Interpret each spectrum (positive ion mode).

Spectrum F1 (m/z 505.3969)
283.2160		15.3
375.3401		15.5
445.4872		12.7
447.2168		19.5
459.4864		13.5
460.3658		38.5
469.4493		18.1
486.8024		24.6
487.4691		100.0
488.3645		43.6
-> Tentative composition C30H53N2O4+. A better scan would help confirm this. Retention time: 64.2 min.

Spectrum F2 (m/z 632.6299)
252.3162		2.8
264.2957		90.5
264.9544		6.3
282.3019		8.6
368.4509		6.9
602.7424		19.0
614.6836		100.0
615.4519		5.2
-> Tentative composition C42H82NO2+. A better scan would help confirm this. Much of the strong signal is not assigned to this ion. Retention time: 64.2 min.

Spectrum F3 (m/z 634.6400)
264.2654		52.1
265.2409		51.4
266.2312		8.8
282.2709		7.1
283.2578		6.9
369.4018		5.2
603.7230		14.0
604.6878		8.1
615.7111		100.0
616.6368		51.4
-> Reads as inorganic or metal-containing ion. Retention time: 64.3 min.

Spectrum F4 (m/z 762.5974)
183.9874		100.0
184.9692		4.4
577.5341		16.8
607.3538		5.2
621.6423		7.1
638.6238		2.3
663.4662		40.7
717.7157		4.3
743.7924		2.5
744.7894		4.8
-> Tentative composition C42H85NO8P+. A better scan would help confirm this. Retention time: 64.3 min.

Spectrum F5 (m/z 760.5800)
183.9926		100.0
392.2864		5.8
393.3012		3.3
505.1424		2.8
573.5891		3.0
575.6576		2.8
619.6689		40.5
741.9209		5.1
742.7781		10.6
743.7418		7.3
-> Tentative composition C42H83NO8P+. A better scan would help confirm this. Retention time: 64.3 min.

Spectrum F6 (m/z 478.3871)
100.1117		100.0
113.0596		17.4 C6H9O2+
123.0792		23.0 C8H11O+
123.1173		13.9 C9H15+
149.0225		16.7 C8H5O3+
179.0532		12.7
218.0208		15.1
377.1229		12.7
433.9859		12.7
465.5072		12.7
-> Tentative composition C29H52NO4+. Retention time: 64.4 min.

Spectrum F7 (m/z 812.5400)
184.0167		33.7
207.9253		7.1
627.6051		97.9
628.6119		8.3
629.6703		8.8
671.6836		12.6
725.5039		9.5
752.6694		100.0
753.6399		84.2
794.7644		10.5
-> Tentative composition C44H79NO10P+. Much of the strong signal is not assigned to this ion. Retention time: 64.5 min.

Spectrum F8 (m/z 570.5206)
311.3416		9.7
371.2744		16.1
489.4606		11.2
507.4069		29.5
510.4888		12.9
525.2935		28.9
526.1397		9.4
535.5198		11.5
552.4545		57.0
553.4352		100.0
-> Tentative composition C38H68NO2+. A better scan would help confirm this. Much of the strong signal is not assigned to this ion. Retention time: 64.6 min.

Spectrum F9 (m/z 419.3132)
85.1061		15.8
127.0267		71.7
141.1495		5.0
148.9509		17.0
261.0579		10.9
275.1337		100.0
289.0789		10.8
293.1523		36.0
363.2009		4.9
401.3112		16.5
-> The ion is C26H43O4+. A better scan would help confirm this. Much of the strong signal is not assigned to this ion. Retention time: 64.6 min.

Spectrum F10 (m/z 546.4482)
447.3673		100.0 C28H49NO3+•
483.4999		3.6
486.5479		3.0
487.5950		2.6
488.4590		3.3
490.5121		3.6
511.4905		3.2
527.7523		7.3
528.5490		18.7
529.5101		35.5
-> Tentative composition C34H60NO4+. Retention time: 64.9 min.

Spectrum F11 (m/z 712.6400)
411.3860		15.0
412.4184		28.4
413.3896		26.3
437.4295		20.7
438.3946		56.1 C27H52NO3+
439.4121		52.6 C28H55O3+
578.5950		35.0
579.6034		100.0 C39H79O2+
694.7516		10.3
695.6786		16.0
-> Tentative composition C43H86NO6+. Retention time: 65.0 min.

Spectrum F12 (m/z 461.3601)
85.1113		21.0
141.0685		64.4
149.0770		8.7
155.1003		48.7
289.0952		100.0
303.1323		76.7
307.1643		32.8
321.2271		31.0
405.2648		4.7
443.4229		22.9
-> The ion is C29H49O4+. A better scan would help confirm this. Much of the strong signal is not assigned to this ion. Retention time: 65.0 min.

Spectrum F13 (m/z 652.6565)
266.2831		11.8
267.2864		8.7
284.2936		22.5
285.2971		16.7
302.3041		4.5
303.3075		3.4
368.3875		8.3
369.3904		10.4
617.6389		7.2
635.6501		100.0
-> The ion is C42H86NO3+. Much of the strong signal is not assigned to this ion. Retention time: 65.0 min.

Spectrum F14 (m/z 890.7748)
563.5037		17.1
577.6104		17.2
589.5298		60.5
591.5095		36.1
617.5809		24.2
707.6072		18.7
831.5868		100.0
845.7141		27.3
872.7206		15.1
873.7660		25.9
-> Tentative composition C55H104NO7+. A better scan would help confirm this. Retention time: 65.1 min.

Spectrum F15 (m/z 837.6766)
146.9810		15.1 C2H5NaO4P+
184.0723		2.4
614.6193		2.5
632.6302		2.4
653.5934		2.8
654.6122		100.0 C42H81NNaO2+
655.6228		3.9
778.6044		39.4 C44H86NNaO6P+ loss of C3H9N
837.6642		2.4
-> Likely the lipid SM 42:1;O2 (C47H95N2O6P, [M+Na]+). Retention time: 65.1 min.

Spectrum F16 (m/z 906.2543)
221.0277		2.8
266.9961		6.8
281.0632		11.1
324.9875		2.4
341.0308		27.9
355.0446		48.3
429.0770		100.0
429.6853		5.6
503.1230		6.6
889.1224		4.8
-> Reads as siloxane background ion. A better scan would help confirm this. Retention time: 65.2 min.

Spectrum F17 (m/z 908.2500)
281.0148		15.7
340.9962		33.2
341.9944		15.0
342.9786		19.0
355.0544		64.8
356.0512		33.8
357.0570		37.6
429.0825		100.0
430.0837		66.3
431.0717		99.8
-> Reads as siloxane background ion. A better scan would help confirm this. Retention time: 65.2 min.

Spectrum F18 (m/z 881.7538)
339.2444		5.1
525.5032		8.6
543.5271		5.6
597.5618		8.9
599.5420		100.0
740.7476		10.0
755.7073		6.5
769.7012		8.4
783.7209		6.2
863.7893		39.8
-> The ion is C57H101O6+. A better scan would help confirm this. Retention time: 65.4 min.

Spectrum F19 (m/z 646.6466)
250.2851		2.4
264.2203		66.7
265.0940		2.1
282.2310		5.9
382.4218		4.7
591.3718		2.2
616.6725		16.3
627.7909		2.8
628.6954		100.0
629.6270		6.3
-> The ion is C43H84NO2+. A better scan would help confirm this. Much of the strong signal is not assigned to this ion. Retention time: 65.4 min.

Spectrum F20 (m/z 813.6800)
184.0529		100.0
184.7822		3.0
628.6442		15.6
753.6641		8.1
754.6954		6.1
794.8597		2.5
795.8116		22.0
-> Tentative composition C47H94N2O6P+. This ion alone may not settle the call. Retention time: 65.5 min.

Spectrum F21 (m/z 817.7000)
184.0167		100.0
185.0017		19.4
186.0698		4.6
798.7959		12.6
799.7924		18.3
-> Tentative composition C47H96N2O6P+. What was isolated is the M+2 isotope of that ion. Retention time: 65.5 min.

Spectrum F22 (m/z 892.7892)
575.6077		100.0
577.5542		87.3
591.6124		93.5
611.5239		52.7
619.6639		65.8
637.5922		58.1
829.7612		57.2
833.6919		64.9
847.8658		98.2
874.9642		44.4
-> Tentative composition C55H106NO7+. This ion alone may not settle the call. Retention time: 65.7 min.

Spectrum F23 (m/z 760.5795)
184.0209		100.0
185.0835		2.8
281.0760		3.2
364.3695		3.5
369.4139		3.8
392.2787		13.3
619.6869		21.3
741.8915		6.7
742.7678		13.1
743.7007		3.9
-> Tentative composition C42H83NO8P+. Retention time: 65.7 min.

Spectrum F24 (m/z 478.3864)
97.0645		24.9 C6H9O+
100.1116		100.0 C6H14N+
107.0850		25.2 C8H11+
109.1007		22.5 C8H13+
115.0763		18.4
149.0226		22.4 C8H5O3+
178.9258		18.5
283.9365		16.3
376.0377		16.9
431.4114		15.5
-> Tentative composition C29H52NO4+. Retention time: 65.7 min.
Ranked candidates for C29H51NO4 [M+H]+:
0.16 CCCCCC=CCC=CCC(CC1OC(=O)C1CCCCCC)OC(=O)C(NC)C(C)CC
0.84 not listed

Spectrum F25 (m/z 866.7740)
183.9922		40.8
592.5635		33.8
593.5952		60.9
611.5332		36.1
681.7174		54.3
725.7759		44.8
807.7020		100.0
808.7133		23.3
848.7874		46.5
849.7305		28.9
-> Tentative composition C53H104NO7+. This ion alone may not settle the call. Retention time: 65.8 min.

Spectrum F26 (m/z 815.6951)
184.0744		100.0 C12H10NO+
185.0193		11.0
797.8525		10.2
798.7928		18.8
-> Ion C47H96N2O6P+, likely [M+H]+ of C47H95N2O6P; structure open. Retention time: 65.8 min.

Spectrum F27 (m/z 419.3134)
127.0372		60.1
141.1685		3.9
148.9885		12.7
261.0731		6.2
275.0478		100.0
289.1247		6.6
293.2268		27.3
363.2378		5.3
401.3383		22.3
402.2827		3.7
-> The ion is C26H43O4+. A better scan would help confirm this. Much of the strong signal is not assigned to this ion. Retention time: 65.8 min.

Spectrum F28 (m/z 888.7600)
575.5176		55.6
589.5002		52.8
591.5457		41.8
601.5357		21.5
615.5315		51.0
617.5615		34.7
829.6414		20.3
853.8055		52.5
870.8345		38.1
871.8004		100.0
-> Tentative composition C53H103NNaO7+. This ion alone may not settle the call. Retention time: 65.9 min.

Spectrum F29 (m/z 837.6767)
146.9812		13.6 C2H5NaO4P+
614.6210		2.7
632.6323		2.3
654.6136		100.0
778.6055		33.5 C44H86NNaO6P+ loss of C3H9N
837.6775		2.2 precursor
-> Likely the lipid SM 42:1;O2 (C47H95N2O6P, [M+Na]+). Retention time: 66.0 min.

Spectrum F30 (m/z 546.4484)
276.1507		2.8
447.3670		100.0 C28H49NO3+•
461.3396		3.0
483.2706		4.7
488.3734		2.7
501.4918		4.8
511.4904		4.0
527.7393		6.9
528.5637		21.9
529.4432		37.1
-> Tentative composition C34H60NO4+. Retention time: 66.0 min.

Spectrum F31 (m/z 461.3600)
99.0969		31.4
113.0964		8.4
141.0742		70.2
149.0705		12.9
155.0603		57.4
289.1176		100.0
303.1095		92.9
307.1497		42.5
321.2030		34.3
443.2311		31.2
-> The ion is C29H49O4+. A better scan would help confirm this. Much of the strong signal is not assigned to this ion. Retention time: 66.1 min.

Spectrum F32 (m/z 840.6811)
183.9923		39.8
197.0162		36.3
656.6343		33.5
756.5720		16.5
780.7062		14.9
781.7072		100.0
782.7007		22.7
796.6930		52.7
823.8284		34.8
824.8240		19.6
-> Tentative composition C49H95NO7P+. A better scan would help confirm this. Retention time: 66.2 min.

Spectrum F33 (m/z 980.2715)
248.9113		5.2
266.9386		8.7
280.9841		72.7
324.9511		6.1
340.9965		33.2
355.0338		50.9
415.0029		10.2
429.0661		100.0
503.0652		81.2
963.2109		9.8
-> Reads as siloxane background ion. A better scan would help confirm this. Retention time: 66.4 min.

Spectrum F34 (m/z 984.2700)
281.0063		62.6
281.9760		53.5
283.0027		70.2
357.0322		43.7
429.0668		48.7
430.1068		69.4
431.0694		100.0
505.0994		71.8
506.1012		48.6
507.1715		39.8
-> Reads as siloxane background ion. A better scan would help confirm this. Retention time: 66.5 min.

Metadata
Source: Mus musculus
MS platform: LTQ Orbitrap Velos
Run details: material: lung; time: 1 days; method: lipidomics LC-MS/MS positive mode, LTQ Orbitrap Velos
Study: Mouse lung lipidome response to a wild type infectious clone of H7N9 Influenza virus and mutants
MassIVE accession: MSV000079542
